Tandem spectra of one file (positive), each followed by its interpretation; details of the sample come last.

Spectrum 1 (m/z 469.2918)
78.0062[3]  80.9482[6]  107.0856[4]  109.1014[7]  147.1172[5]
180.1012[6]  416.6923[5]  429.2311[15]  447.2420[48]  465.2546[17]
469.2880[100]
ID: By mass alone: 147.1172 C11H15+, 109.1014 C8H13+, 107.0856 C8H11+. Observed at 5.2 min.

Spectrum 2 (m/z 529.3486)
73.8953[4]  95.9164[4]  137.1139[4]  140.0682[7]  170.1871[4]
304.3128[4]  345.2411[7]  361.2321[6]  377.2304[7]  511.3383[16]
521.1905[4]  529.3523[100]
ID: Composition C30H50NaO6+; not identified further. This scan alone may not settle the call. Observed at 5.3 min.

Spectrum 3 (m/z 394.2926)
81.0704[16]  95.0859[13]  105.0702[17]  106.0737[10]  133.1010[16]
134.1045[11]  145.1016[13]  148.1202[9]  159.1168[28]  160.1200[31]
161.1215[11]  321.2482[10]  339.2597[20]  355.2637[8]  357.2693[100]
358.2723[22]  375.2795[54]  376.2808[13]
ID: By mass alone: 159.1168 C12H15+, 145.1016 C11H13+, 133.1010 C10H13+, 105.0702 C8H9+, 95.0859 C7H11+, 81.0704 C6H9+. Observed at 5.3 min.

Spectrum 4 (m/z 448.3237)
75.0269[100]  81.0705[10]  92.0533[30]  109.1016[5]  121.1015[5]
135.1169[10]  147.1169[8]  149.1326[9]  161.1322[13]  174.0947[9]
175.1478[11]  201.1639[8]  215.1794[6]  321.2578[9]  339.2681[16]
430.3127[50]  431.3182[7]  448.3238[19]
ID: Best ion formula, uncertain: C27H46NO2S+. Observed at 5.3 min.
Fragment ions: m/z 448.3238 C27H46NO2S+ (precursor); m/z 339.2681 C24H35O+; m/z 321.2578 C24H33+; m/z 215.1794 C16H23+; m/z 201.1639 C15H21+; m/z 175.1478 C13H19+; m/z 174.0947 C8H16NOS+; m/z 161.1322 C12H17+; m/z 149.1326 C11H17+; m/z 147.1169 C11H15+; m/z 135.1169 C10H15+; m/z 121.1015 C9H13+; m/z 109.1016 C8H13+; m/z 92.0533 C3H10NS+; m/z 81.0705 C6H9+; m/z 75.0269 C3H7S+

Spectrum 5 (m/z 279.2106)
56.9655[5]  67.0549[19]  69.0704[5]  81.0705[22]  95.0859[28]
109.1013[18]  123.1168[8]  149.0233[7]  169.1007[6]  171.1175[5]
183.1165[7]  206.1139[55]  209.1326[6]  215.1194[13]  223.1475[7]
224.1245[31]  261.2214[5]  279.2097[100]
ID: Composition C21H27+; not identified further. May be an in-source fragment. Observed at 5.3 min.
Fragment ions: m/z 279.2097 C21H27+ (precursor); m/z 223.1475 C17H19+ loss of C4H8; m/z 209.1326 C16H17+ loss of C5H10; m/z 183.1165 C14H15+ loss of C7H12; m/z 171.1175 C13H15+; m/z 169.1007 C13H13+; m/z 123.1168 C9H15+; m/z 109.1013 C8H13+; m/z 95.0859 C7H11+; m/z 81.0705 C6H9+; m/z 69.0704 C5H9+; m/z 67.0549 C5H7+

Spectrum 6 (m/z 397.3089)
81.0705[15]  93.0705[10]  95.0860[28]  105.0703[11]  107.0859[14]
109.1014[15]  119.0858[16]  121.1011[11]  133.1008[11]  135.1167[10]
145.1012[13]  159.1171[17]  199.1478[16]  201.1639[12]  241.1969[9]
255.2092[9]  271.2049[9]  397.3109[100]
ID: Best ion formula, uncertain: C27H41O2+. Observed at 5.3 min.
Fragment ions: m/z 397.3109 C27H41O2+ (precursor); m/z 201.1639 C15H21+; m/z 199.1478 C15H19+; m/z 159.1171 C12H15+; m/z 145.1012 C11H13+; m/z 135.1167 C10H15+; m/z 133.1008 C10H13+; m/z 121.1011 C9H13+; m/z 119.0858 C9H11+; m/z 109.1014 C8H13+; m/z 107.0859 C8H11+; m/z 105.0703 C8H9+; m/z 95.0860 C7H11+; m/z 93.0705 C7H9+; m/z 81.0705 C6H9+

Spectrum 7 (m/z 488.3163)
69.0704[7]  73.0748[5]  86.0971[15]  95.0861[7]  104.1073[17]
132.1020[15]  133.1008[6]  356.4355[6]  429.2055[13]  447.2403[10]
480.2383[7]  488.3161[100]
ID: Ion C27H47NNaO3S+, likely [M+Na]+ of C27H47NO3S; structure open. Class: Steroids and steroid derivatives. Another ion of the same compound would help confirm this. Observed at 5.3 min.
Fragment ions: m/z 488.3161 C27H47NNaO3S+ (precursor); m/z 133.1008 C10H13+; m/z 132.1020 C6H14NO2+; m/z 104.1073 C5H14NO+; m/z 95.0861 C7H11+; m/z 86.0971 C5H12N+; m/z 69.0704 C5H9+

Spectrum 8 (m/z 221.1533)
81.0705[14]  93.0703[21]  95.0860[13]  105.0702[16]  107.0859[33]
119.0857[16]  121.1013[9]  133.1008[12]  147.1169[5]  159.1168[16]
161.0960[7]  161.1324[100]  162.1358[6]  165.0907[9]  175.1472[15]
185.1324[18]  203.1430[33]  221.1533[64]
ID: Ion C14H21O2+, likely [M+H]+ of C14H20O2; structure open. Observed at 5.4 min.
Fragment ions: m/z 221.1533 C14H21O2+ (precursor); m/z 203.1430 C14H19O+ loss of H2O; m/z 185.1324 C14H17+ loss of 2 H2O; m/z 165.0907 C10H13O2+ loss of C4H8; m/z 161.1324 C12H17+ loss of C2H4O2; m/z 161.0960 C11H13O+ loss of C3H8O; m/z 159.1168 C12H15+ loss of C2H6O2; m/z 147.1169 C11H15+ loss of C3H6O2; m/z 133.1008 C10H13+ loss of C4H8O2; m/z 121.1013 C9H13+; m/z 119.0857 C9H11+; m/z 107.0859 C8H11+; m/z 105.0702 C8H9+; m/z 95.0860 C7H11+; m/z 93.0703 C7H9+; m/z 81.0705 C6H9+

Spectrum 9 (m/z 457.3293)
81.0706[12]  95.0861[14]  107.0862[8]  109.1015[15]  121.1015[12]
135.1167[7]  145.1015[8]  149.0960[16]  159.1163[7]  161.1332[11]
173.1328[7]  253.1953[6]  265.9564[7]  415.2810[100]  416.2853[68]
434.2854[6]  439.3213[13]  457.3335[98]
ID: Best ion formula, uncertain: C29H45O4+. This scan alone may not settle the call. Observed at 5.4 min.

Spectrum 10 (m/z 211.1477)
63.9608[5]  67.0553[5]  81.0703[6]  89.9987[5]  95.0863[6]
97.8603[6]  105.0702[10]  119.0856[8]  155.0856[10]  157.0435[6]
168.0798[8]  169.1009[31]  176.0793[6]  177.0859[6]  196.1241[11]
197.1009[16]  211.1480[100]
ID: Composition C16H19+; not identified further. This scan alone may not settle the call. Observed at 5.4 min.
Fragment ions: m/z 211.1480 C16H19+ (precursor); m/z 196.1241 C15H16+•; m/z 169.1009 C13H13+ loss of C3H6; m/z 155.0856 C12H11+ loss of C4H8; m/z 119.0856 C9H11+ loss of C7H8; m/z 105.0702 C8H9+; m/z 95.0863 C7H11+; m/z 81.0703 C6H9+; m/z 67.0553 C5H7+

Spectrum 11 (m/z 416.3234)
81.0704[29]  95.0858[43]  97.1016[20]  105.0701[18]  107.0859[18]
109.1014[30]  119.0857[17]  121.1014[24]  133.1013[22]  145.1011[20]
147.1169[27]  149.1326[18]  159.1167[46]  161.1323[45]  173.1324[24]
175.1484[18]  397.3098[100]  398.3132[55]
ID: Composition C27H43O3+; not identified further. Class: Steroids and steroid derivatives. What was isolated is the M+1 isotope of that ion. Observed at 5.5 min.

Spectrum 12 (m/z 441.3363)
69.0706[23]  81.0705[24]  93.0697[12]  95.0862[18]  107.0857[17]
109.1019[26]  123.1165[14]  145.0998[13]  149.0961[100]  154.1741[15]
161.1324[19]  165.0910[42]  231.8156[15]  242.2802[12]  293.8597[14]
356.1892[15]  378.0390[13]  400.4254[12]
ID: Ion C29H45O3+, likely [M+H]+ of C29H44O3; structure open. Class: Prenol lipids. Observed at 5.5 min.
Fragment ions: m/z 165.0910 C10H13O2+; m/z 161.1324 C12H17+; m/z 149.0961 C10H13O+; m/z 123.1165 C9H15+; m/z 109.1019 C8H13+; m/z 107.0857 C8H11+; m/z 95.0862 C7H11+; m/z 93.0697 C7H9+; m/z 81.0705 C6H9+; m/z 69.0706 C5H9+
Ranked candidates for C29H44O3 [M+H]+: Vatiquinone, CC(C)=CCCC(C)=CCCC(C)=CCCC(C)(O)CCC1=C(C)C(=O)C(C)=C(C)C1=O (39%); 13'-hydroxy-alpha-tocotrienol, CC(=CCCC(C)=CCCC(C)=CCCC1(C)CCc2c(C)c(O)c(C)c(C)c2O1)CO (4%); something else (57%)

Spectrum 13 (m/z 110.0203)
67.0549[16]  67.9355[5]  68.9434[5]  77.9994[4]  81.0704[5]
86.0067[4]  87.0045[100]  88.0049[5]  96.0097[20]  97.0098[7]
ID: Reads as magnesium adduct ion (MgC2H4N3O+). This scan alone may not settle the call. Observed at 5.5 min.

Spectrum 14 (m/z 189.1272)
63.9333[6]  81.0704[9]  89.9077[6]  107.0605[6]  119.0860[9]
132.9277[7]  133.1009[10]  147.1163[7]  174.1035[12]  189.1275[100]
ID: Best ion formula, uncertain: C13H17O+. Observed at 5.6 min.
Fragment ions: m/z 189.1275 C13H17O+ (precursor); m/z 174.1035 C12H14O+•; m/z 147.1163 C11H15+ loss of C2H2O; m/z 133.1009 C10H13+ loss of C3H4O; m/z 119.0860 C9H11+ loss of C4H6O; m/z 81.0704 C6H9+
Ranked candidates for C13H16O [M+H]+: 2,6,7,8-tetramethyl-2H-chromene, Cc1cc2c(c(C)c1C)OC(C)C=C2 (22%); 9-methylidenetricyclo[6.2.2.01,6]dodec-5-en-4-one, C=C1CC23CCC(=O)C=C2CC1CC3 (4%); 1-(2,3,6-trimethylphenyl)-3-buten-2-one, C=CC(=O)Cc1c(C)ccc(C)c1C (3%); something else (71%)

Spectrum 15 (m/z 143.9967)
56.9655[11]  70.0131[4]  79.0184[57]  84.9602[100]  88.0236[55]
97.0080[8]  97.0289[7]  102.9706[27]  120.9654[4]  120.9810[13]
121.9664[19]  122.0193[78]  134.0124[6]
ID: By mass alone: 97.0289 C5H5O2+, 79.0184 C5H3O+. Observed at 5.6 min.

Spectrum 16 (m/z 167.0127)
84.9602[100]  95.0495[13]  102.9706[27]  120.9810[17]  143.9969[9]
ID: Reads as inorganic or metal-containing ion. Observed at 5.6 min.

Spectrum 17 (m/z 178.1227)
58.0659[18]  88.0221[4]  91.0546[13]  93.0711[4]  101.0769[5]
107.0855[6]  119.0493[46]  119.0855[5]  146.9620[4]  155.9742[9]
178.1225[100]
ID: Ion C11H16NO+, likely [M]+ of C11H16NO; structure open. Observed at 5.6 min.
Fragment ions: m/z 178.1225 C11H16NO+ (precursor); m/z 119.0855 C9H11+ loss of C2H5NO; m/z 119.0493 C8H7O+ loss of C3H9N; m/z 107.0855 C8H11+ loss of C3H5NO; m/z 91.0546 C7H7+ loss of C4H9NO; m/z 58.0659 C3H8N+
Ranked candidates for C11H16NO [M]+: (2-formylphenyl)methyl-trimethylazanium, C[N+](C)(C)Cc1ccccc1C=O (35%); trimethyl(phenacyl)azanium, C[N+](C)(C)CC(=O)c1ccccc1 (14%); (3-formylphenyl)methyl-trimethylazanium, C[N+](C)(C)Cc1cccc(C=O)c1 (12%); (4-formylphenyl)methyl-trimethylazanium, C[N+](C)(C)Cc1ccc(C=O)cc1 (10%); something else (29%)

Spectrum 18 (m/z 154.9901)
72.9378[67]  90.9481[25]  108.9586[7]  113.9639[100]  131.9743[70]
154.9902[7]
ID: Reads as inorganic or metal-containing ion. Observed at 5.7 min.

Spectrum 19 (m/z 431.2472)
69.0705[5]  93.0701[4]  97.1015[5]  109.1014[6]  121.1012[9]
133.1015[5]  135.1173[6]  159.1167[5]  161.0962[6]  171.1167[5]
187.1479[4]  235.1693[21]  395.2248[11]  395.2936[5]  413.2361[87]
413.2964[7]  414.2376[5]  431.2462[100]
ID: By mass alone: 171.1167 C13H15+, 159.1167 C12H15+, 135.1173 C10H15+, 133.1015 C10H13+, 121.1012 C9H13+, 109.1014 C8H13+, 97.1015 C7H13+. Observed at 5.7 min.

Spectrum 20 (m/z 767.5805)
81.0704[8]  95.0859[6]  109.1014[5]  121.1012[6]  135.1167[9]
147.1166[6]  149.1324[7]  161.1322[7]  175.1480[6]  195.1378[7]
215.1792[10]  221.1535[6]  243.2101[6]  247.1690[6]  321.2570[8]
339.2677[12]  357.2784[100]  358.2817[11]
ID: [M+H]+ of C48H78O7; a weak lead is CC(CCC(=O)OC1CCC2(C)C(CCC3C2CC(O)C2(C)C(C(C)CCC(=O)O)CCC32)C1)C1CCC2C3CCC4CC(O)CCC4(C)C3CC(O)C12C or something close to it. Observed at 5.8 min.
Fragment ions: m/z 357.2784 C24H37O2+; m/z 339.2677 C24H35O+; m/z 247.1690 C16H23O2+; m/z 243.2101 C18H27+; m/z 221.1535 C14H21O2+; m/z 215.1792 C16H23+; m/z 195.1378 C12H19O2+; m/z 175.1480 C13H19+; m/z 161.1322 C12H17+; m/z 149.1324 C11H17+; m/z 147.1166 C11H15+; m/z 135.1167 C10H15+; m/z 121.1012 C9H13+; m/z 109.1014 C8H13+; m/z 95.0859 C7H11+; m/z 81.0704 C6H9+

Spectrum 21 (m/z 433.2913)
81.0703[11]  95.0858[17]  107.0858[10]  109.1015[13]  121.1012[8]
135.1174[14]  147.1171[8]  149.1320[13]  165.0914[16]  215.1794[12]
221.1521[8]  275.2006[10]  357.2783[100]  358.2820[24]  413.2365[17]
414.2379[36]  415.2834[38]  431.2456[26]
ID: By mass alone: 165.0914 C10H13O2+, 147.1171 C11H15+, 135.1174 C10H15+, 121.1012 C9H13+, 109.1015 C8H13+, 107.0858 C8H11+, 95.0858 C7H11+, 81.0703 C6H9+. Observed at 5.8 min.

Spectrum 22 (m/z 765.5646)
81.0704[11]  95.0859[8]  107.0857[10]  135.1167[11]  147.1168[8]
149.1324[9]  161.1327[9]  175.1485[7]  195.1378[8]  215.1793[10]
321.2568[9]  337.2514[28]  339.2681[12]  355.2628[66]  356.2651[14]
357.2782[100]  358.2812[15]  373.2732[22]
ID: [M+H]+ of C48H76O7; a weak lead is CC(CCC(=O)OC1CCC2(C)C(C1)CC(O)C1C2CCC2(C)C(C(C)CCC(=O)O)CCC12)C1CCC2C3C(=O)CC4CC(O)CCC4(C)C3CCC12C or something close to it. Class: Steroids and steroid derivatives. This scan alone may not settle the call. Observed at 5.8 min.
Fragment ions: m/z 373.2732 C24H37O3+; m/z 357.2782 C24H37O2+; m/z 355.2628 C24H35O2+; m/z 339.2681 C24H35O+; m/z 215.1793 C16H23+; m/z 195.1378 C12H19O2+; m/z 175.1485 C13H19+; m/z 161.1327 C12H17+; m/z 149.1324 C11H17+; m/z 147.1168 C11H15+; m/z 135.1167 C10H15+; m/z 107.0857 C8H11+; m/z 95.0859 C7H11+; m/z 81.0704 C6H9+
Ranked candidates: CC(CCC(=O)OC1CCC2(C)C(C1)CC(O)C1C2CCC2(C)C(C(C)CCC(=O)O)CCC12)C1CCC2C3C(=O)CC4CC(O)CCC4(C)C3CCC12C as [M+H]+ (22%); CC(CCC(=O)O)C1CCC2C3C(O)CC4CC(OC(=O)CCC(C)C5CCC6C7C(O)CC8CC(O)CCC8(C)C7CC(O)C56C)CCC4(C)C3CCC12C as [M+H-H2O]+ (7%); CC(CCC(=O)OC1CCC2(C)C(CCC3C2CC(O)C2(C)C(C(C)CCC(=O)O)CCC32)C1)C1CCC2C3CCC4CC(O)CCC4(C)C3CC(=O)C12C as [M+H]+ (4%); something else (67%)

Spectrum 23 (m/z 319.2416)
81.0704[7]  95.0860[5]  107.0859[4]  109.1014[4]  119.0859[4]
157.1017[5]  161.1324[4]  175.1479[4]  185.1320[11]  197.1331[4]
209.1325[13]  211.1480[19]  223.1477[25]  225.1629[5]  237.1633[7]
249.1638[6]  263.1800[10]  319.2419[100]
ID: Best ion formula, uncertain: C24H31+. Observed at 5.8 min.
Fragment ions: m/z 319.2419 C24H31+ (precursor); m/z 263.1800 C20H23+ loss of C4H8; m/z 249.1638 C19H21+ loss of C5H10; m/z 237.1633 C18H21+ loss of C6H10; m/z 223.1477 C17H19+ loss of C7H12; m/z 211.1480 C16H19+; m/z 209.1325 C16H17+; m/z 197.1331 C15H17+; m/z 185.1320 C14H17+; m/z 175.1479 C13H19+; m/z 161.1324 C12H17+; m/z 157.1017 C12H13+; m/z 119.0859 C9H11+; m/z 109.1014 C8H13+; m/z 107.0859 C8H11+; m/z 95.0860 C7H11+; m/z 81.0704 C6H9+

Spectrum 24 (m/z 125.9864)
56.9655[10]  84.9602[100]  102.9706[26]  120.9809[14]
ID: Reads as calcium adduct ion (CaC3H4NO2+). Observed at 5.9 min.

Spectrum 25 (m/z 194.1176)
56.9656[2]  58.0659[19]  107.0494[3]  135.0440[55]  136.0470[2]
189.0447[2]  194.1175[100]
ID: [M]+ of C11H16NO2; best candidate, uncertain: (4-carboxyphenyl)methyl-trimethylazanium, C[N+](C)(C)Cc1ccc(C(=O)O)cc1. Observed at 5.9 min.
Fragment ions: m/z 194.1175 C11H16NO2+ (precursor); m/z 135.0440 C8H7O2+ loss of C3H9N; m/z 107.0494 C7H7O+ loss of C4H9NO; m/z 58.0659 C3H8N+
Ranked candidates for C11H16NO2 [M]+: (4-carboxyphenyl)methyl-trimethylazanium, C[N+](C)(C)Cc1ccc(C(=O)O)cc1 (57%); (3-carboxyphenyl)methyl-trimethylazanium, C[N+](C)(C)Cc1cccc(C(=O)O)c1 (6%); something else (37%)

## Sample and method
Source: Rattus norvegicus
Mass spectrometer: Q Exactive
Extract: methanol-water methanol-water (1:1)
Sleep: sleep deprivation
Time: time point 4
Material: feces
Treatment: control diet
Latitude and longitude as deposited: 42.06 N, 87.67 W
Method: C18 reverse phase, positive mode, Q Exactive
Strain: Sprague Dawley
Study: ONR Primary - Stool and Plasma
Keywords: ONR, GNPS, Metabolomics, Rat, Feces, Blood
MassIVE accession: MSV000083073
